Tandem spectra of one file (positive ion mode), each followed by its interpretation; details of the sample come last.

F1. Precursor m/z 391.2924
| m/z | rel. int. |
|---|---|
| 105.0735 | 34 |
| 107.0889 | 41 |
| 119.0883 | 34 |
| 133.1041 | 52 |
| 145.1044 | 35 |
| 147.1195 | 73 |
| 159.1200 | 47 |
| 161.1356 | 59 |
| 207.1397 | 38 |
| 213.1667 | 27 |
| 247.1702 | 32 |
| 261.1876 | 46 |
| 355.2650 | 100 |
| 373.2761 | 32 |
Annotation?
Not annotated. RT 294 s.

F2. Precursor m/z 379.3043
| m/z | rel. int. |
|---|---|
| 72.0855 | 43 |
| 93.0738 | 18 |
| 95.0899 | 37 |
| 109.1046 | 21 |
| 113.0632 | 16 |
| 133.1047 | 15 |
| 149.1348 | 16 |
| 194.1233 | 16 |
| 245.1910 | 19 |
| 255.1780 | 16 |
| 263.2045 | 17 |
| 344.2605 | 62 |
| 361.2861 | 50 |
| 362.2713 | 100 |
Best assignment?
No confident match or formula. RT 298 s.

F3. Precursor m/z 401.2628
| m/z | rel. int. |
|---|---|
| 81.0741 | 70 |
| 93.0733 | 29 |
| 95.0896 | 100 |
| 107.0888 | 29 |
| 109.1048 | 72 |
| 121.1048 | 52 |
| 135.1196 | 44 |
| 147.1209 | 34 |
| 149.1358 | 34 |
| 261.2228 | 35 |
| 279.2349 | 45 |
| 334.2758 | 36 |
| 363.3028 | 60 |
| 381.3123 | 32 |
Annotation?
No annotation. RT 300 s.

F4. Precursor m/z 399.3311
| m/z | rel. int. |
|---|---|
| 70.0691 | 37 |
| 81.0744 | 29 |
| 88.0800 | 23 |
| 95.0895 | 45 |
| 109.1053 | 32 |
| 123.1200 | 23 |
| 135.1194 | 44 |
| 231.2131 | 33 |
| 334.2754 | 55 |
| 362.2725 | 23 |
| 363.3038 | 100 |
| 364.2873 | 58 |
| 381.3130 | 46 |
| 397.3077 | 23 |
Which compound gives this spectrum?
Best ion formula, uncertain: C27H43O2+. A better scan would help confirm this. Much of the strong signal is not assigned to this ion. RT 301 s.

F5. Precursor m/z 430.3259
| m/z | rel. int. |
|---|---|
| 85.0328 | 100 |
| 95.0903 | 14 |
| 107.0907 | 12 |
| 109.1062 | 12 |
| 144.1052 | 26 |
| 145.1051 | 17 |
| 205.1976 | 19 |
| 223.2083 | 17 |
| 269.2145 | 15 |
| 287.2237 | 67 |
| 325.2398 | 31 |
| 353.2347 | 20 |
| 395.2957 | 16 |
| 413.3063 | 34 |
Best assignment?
Unassigned. RT 322 s.

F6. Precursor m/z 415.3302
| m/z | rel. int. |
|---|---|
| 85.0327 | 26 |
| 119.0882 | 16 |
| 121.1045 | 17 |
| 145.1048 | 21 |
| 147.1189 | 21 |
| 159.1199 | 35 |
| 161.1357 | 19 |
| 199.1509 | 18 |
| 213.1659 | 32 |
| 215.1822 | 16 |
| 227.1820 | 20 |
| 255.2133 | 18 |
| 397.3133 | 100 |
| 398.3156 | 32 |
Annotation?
No annotation. RT 329 s.

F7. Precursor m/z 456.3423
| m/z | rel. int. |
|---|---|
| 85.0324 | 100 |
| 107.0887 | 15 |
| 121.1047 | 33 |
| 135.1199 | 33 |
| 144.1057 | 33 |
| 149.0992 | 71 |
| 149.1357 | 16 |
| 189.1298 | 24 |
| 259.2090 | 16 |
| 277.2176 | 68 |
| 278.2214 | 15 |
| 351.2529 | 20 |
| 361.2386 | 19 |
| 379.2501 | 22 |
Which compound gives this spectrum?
Not annotated. RT 336 s.

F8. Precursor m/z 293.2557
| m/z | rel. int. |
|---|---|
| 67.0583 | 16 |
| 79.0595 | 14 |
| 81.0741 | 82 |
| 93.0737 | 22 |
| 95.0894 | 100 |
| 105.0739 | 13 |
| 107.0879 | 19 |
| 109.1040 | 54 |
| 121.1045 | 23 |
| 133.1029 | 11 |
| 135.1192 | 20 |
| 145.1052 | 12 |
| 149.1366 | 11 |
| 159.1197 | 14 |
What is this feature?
Unknown. RT 353 s.

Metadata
Species: Mus musculus
Acquired on: impact
Preparation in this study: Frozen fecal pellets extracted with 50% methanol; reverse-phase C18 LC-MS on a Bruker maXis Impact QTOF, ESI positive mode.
Health: healthy
Infection phase: post
Latitude and longitude as deposited: 32.84 N, 117.26 W
Treatment: uninfected control
Extract: 50% methanol
Time: day 90 post-infection
Material: feces
Method: LC-MS C18 positive ESI, maXis Impact
